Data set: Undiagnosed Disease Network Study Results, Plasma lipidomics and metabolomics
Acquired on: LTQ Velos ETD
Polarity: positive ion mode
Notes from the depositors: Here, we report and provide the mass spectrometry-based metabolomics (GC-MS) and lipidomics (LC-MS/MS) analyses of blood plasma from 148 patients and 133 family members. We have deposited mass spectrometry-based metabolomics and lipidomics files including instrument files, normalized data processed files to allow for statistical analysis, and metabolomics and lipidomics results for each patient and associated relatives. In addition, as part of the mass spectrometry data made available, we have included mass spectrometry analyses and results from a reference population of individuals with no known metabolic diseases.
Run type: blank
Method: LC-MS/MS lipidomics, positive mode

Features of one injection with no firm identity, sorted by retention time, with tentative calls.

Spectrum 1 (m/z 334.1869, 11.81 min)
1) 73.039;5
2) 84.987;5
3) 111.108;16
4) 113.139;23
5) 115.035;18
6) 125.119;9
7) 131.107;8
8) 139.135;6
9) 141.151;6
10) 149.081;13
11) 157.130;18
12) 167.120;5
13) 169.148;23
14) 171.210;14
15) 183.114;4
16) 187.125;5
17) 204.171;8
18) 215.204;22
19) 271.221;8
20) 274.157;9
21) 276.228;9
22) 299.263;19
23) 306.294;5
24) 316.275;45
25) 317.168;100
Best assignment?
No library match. No formula scored well. Fragments with one fitting formula: 171.210 C12H27+, 149.081 C6H13O4+, 131.107 C7H15O2+, 73.039 C2H5N2O+.

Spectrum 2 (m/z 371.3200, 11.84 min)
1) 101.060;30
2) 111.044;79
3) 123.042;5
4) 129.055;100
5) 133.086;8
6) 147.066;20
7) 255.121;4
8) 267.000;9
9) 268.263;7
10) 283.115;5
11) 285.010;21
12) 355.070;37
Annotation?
Reads as siloxane background ion. This scan alone may not settle the call.

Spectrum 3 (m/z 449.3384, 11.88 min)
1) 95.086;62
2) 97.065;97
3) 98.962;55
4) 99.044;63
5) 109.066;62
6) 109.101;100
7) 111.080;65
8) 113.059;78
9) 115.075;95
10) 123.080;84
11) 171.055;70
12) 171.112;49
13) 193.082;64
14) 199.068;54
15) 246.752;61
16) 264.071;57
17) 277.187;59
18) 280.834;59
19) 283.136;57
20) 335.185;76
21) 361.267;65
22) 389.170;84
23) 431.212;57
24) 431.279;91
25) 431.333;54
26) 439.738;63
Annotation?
Tentative composition C26H45N2O4+.

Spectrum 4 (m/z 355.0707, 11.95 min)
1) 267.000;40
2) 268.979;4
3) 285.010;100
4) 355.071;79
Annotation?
Reads as siloxane background ion.

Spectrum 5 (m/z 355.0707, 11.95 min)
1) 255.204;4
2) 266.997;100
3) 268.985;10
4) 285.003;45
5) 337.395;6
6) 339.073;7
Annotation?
Reads as siloxane background ion. This scan alone may not settle the call.

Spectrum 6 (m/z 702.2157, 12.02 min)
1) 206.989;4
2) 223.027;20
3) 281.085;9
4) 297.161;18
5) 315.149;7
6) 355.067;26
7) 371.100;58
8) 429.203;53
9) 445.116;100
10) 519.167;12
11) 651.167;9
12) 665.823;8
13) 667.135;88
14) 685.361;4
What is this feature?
Reads as siloxane background ion. This scan alone may not settle the call.

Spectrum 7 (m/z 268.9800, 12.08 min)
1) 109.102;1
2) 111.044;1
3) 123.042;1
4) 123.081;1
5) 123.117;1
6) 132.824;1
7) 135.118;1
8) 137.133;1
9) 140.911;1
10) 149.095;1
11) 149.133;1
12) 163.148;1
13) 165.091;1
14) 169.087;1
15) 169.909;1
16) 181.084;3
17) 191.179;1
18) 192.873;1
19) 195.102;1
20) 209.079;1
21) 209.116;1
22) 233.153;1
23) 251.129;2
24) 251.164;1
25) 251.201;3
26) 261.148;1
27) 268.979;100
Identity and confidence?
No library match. No formula scored well.

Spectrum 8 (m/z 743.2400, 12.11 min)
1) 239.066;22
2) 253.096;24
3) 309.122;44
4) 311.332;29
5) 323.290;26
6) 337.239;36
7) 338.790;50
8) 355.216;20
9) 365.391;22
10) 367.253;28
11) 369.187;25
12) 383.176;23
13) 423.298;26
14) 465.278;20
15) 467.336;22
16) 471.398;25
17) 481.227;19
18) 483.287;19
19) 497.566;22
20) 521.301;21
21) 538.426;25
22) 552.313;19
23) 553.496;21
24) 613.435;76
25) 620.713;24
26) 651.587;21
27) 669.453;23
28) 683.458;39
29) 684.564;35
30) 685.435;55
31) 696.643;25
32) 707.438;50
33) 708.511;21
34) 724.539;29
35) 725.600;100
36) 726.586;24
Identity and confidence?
Tentative composition C33H43O19+. Some main peaks are unassigned, so the spectrum may be mixed.
